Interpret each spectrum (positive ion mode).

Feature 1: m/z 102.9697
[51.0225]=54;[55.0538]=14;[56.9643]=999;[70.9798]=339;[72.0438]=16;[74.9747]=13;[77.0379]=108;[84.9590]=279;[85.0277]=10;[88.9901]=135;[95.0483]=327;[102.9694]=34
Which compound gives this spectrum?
Reads as calcium adduct ion (CaCH3O3+). Estimated probability 0.91. It comes off at 11.2 min.

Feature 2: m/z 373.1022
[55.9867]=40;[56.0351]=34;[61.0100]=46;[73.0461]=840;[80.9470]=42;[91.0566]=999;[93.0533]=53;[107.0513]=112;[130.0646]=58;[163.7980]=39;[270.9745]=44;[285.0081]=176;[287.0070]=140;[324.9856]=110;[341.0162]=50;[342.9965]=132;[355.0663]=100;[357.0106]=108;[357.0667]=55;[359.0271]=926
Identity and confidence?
Likely siloxane background ion. Estimated probability 0.95. It comes off at 11.2 min.

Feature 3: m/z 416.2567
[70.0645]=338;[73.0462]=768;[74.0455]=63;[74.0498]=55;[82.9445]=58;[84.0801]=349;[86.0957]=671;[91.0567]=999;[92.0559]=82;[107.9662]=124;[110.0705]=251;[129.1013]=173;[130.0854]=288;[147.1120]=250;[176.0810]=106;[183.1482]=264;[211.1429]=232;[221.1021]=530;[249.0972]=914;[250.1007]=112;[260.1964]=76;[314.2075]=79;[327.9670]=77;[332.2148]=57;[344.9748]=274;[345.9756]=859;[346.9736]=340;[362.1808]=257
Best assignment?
Small ions: 147.1120 C6H15N2O2+, 130.0854 C6H12NO2+, 129.1013 C6H13N2O+, 110.0705 C5H8N3+, 86.0957 C5H12N+, 84.0801 C5H10N+, 70.0645 C4H8N+. It comes off at 11.2 min.

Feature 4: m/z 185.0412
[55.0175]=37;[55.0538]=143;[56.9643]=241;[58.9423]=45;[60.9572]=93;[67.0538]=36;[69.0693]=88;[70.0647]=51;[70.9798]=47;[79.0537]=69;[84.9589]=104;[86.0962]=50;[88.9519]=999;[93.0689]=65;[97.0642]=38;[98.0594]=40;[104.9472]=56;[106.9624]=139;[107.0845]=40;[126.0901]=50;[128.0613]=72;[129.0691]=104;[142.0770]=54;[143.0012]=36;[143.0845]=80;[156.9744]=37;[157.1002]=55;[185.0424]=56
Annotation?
Tentative composition C6H10NaO5+. This spectrum alone may not be enough to confirm it. Much of the strong signal is not assigned to this ion. It comes off at 11.2 min.

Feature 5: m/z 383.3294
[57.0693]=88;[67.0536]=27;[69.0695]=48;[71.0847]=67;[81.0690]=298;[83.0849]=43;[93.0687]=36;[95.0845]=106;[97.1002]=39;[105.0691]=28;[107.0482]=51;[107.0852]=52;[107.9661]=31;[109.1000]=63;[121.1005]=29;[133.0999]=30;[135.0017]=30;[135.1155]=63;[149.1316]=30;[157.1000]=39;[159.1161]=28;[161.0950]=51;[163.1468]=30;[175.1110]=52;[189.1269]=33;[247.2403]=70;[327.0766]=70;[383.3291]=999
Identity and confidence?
Tentatively 3,5-cholestadien-7-one, CC(C)CCCC(C)C1CCC2C3C(=O)C=C4C=CCCC4(C)C3CCC12C or a related isomer (C27H42O, [M+H]+). Likely class: Steroids and steroid derivatives. Estimated probability 0.51. It comes off at 11.2 min.
Assigned peaks: 57.0693: C4H9+; 67.0536: C5H7+; 69.0695: C5H9+; 71.0847: C5H11+; 81.0690: C6H9+; 83.0849: C6H11+; 93.0687: C7H9+; 95.0845: C7H11+; 97.1002: C7H13+; 105.0691: C8H9+; 107.0482: C7H7O+; 107.0852: C8H11+; 109.1000: C8H13+; 121.1005: C9H13+; 133.0999: C10H13+; 135.1155: C10H15+; 149.1316: C11H17+; 157.1000: C12H13+; 159.1161: C12H15+; 161.0950: C11H13O+; 163.1468: C12H19+; 175.1110: C12H15O+; 189.1269: C13H17O+; 247.2403: C18H31+; 383.3291: precursor
Possible structures for C27H42O [M+H]+ (probability): 3,5-cholestadien-7-one, CC(C)CCCC(C)C1CCC2C3C(=O)C=C4C=CCCC4(C)C3CCC12C (0.41); CC(C)CCCC(C)C1CCC2C3=CC=C4CC(=O)CCC4(C)C3CCC21C (0.20); CC(C)CCCC(C)C1CCC2C3=CC(=O)C4CC=CCC4(C)C3CCC21C (0.06); other (0.33)

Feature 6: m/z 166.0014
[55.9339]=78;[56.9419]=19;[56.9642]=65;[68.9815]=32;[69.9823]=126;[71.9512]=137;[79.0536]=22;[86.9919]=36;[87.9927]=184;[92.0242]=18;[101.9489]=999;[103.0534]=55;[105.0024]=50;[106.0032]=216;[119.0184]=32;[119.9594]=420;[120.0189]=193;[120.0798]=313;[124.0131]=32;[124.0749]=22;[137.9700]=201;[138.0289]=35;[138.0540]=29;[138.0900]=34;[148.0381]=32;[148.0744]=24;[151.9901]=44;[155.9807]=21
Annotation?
Likely inorganic or metal-containing ion. A better scan would help confirm this. Estimated probability 0.78. It comes off at 11.2 min.

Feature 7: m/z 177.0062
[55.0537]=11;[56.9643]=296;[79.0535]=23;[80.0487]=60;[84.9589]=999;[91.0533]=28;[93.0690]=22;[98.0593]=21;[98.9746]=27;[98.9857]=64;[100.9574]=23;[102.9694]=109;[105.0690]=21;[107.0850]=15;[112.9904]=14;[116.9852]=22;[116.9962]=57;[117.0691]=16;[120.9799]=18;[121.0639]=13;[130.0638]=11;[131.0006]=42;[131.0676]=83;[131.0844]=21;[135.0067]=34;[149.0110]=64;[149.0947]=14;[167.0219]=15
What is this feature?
Reads as calcium adduct ion (CaC4H9O5+). Estimated probability 0.90. It comes off at 11.2 min.

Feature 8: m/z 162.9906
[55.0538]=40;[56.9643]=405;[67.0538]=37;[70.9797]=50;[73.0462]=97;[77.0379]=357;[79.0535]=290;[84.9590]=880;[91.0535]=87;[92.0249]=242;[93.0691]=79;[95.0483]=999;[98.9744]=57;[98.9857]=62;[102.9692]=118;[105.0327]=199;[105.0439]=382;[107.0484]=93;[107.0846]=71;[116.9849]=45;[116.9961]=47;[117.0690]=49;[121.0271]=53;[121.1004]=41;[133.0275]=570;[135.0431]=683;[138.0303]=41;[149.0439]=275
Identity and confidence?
Reads as calcium adduct ion (CaC3H7O5+). Estimated probability 0.51. It comes off at 11.2 min.

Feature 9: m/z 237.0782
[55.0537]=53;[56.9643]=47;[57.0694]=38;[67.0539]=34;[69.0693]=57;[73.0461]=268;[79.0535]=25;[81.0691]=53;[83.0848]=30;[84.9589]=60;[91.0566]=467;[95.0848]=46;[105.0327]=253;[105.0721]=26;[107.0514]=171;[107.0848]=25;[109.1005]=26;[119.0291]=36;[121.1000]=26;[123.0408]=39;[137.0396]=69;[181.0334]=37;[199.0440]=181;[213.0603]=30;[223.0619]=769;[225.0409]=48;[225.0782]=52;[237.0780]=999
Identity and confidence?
Likely siloxane background ion. Estimated probability 0.95. It comes off at 11.2 min.

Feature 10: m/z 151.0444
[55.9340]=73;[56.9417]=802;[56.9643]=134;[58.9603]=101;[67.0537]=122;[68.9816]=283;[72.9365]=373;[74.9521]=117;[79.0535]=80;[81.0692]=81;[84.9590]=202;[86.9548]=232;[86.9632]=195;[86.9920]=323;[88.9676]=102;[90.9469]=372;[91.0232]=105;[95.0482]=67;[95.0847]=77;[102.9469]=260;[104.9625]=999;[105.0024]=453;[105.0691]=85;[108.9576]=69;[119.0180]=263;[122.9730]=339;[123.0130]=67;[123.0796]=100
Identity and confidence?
Neutral losses: CH4O to 119.0180, C2H6O to 105.0024, C2H4O2 to 91.0232. Small ions: 105.0691 C8H9+, 79.0535 C6H7+. It comes off at 11.2 min.

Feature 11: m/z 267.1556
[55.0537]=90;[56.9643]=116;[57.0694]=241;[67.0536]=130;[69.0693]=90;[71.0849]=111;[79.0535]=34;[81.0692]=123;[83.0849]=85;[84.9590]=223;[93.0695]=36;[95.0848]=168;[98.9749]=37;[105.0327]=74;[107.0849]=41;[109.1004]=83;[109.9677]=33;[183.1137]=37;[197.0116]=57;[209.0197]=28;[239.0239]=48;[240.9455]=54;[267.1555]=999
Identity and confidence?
Small ions: 109.1004 C8H13+, 95.0848 C7H11+, 83.0849 C6H11+, 81.0692 C6H9+, 71.0849 C5H11+, 69.0693 C5H9+, 67.0536 C5H7+, 57.0694 C4H9+, 55.0537 C4H7+. It comes off at 11.2 min.

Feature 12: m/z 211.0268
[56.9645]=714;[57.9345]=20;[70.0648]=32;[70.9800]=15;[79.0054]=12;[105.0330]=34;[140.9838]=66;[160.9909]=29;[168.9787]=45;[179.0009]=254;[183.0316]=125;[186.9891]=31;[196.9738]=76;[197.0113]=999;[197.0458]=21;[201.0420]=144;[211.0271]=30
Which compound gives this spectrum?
Reads as calcium adduct ion (CaC8H11O4+). Estimated probability 0.65. It comes off at 11.2 min.

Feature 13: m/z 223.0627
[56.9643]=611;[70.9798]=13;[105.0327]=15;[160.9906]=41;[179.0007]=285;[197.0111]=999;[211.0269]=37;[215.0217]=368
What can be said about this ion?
Reads as calcium adduct ion (CaC10H15O3+). Estimated probability 0.60. It comes off at 11.2 min.

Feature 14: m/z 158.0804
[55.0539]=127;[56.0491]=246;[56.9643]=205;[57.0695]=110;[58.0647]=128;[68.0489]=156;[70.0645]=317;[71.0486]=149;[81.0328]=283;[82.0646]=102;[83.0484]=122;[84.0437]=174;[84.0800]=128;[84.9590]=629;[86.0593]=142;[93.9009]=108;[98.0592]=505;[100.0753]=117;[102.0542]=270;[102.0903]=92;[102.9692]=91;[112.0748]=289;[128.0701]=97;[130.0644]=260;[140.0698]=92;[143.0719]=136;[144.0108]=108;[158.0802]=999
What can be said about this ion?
Likely formula C7H11NO3 ([M+H]+, ion C7H12NO3+). Estimated probability 0.72. It comes off at 11.2 min.
Assigned peaks: 55.0539: C4H7+; 56.0491: C3H6N+; 57.0695: C4H9+; 58.0647: C3H8N+; 68.0489: C4H6N+ loss of C3H6O3; 70.0645: C4H8N+ loss of C3H4O3; 71.0486: C4H7O+ loss of C3H5NO2; 81.0328: C5H5O+ loss of C2H7NO2; 82.0646: C5H8N+ loss of C2H4O3; 83.0484: C5H7O+ loss of C2H5NO2; 84.0437: C4H6NO+ loss of C3H6O2; 84.0800: C5H10N+ loss of C2H2O3; 86.0593: C4H8NO+ loss of C3H4O2; 98.0592: C5H8NO+ loss of C2H4O2; 100.0753: C5H10NO+ loss of C2H2O2; 102.0542: C4H8NO2+ loss of C3H4O; 102.0903: C5H12NO+ loss of C2O2; 112.0748: C6H10NO+ loss of CH2O2; 128.0701: C6H10NO2+ loss of CH2O; 140.0698: C7H10NO2+ loss of H2O; 158.0802: precursor

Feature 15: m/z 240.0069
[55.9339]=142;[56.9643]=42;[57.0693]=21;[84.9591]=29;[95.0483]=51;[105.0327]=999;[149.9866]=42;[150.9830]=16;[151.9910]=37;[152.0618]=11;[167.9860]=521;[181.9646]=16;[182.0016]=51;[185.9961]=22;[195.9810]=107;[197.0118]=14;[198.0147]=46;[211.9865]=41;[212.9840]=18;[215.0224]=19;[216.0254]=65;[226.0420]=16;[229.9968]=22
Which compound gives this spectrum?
Tentative formulas, best first: C8H6N3O4S+ 0.13. It comes off at 11.2 min.

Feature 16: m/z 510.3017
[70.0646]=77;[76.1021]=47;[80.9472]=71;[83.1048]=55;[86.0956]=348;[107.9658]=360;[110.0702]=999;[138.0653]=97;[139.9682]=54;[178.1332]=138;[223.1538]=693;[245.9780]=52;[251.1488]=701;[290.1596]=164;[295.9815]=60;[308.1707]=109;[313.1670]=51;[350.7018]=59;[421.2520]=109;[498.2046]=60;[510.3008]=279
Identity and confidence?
Likely formula C23H39N7O6 ([M+H]+, ion C23H40N7O6+). Estimated probability 0.74. It comes off at 11.2 min.
Assigned peaks: 70.0646: C4H8N+; 86.0956: C5H12N+; 110.0702: C5H8N3+; 138.0653: C6H8N3O+; 178.1332: C10H16N3+; 223.1538: C11H19N4O+; 251.1488: C12H19N4O2+; 290.1596: C14H20N5O2+; 308.1707: C16H24N2O4+•; 421.2520: C20H33N6O4+ loss of C3H7NO2; 510.3008: precursor
Possible structures for C23H39N7O6 [M+H]+ (probability): CC(C)CC(NC(=O)CNC(=O)C(CC(C)C)NC(=O)C(N)Cc1cnc[nH]1)C(=O)NC(C)C(=O)O (0.10); other (0.90)

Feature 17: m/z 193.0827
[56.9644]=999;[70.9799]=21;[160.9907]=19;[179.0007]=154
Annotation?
Tentative composition C9H14NaO3+. This ion alone may not settle the call. Much of the strong signal is not assigned to this ion. It comes off at 11.3 min.

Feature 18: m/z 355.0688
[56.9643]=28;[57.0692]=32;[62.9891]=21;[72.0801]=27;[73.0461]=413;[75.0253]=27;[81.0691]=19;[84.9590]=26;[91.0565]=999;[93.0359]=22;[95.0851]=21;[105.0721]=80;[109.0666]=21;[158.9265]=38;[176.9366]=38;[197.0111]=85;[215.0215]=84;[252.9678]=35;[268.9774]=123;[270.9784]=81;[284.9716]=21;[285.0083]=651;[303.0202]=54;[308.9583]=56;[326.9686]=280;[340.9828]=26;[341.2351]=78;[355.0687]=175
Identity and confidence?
Likely metal adduct ion. Estimated probability 0.97. It comes off at 11.3 min.

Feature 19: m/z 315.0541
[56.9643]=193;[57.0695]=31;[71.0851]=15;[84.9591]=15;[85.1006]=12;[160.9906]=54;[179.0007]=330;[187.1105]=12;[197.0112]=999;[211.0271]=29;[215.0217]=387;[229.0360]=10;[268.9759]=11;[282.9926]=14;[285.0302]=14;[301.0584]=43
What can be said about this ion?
Likely metal adduct ion. Estimated probability 0.56. It comes off at 11.3 min.

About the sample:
Species: Homo sapiens
Instrument: Orbitrap Fusion Lumos
Material: plasma (NIST RM 8231 suite)
Group: suite 3 material B
Extract: cold ethanol protein precipitation
Method: C18 HSS T3, positive mode
Dataset: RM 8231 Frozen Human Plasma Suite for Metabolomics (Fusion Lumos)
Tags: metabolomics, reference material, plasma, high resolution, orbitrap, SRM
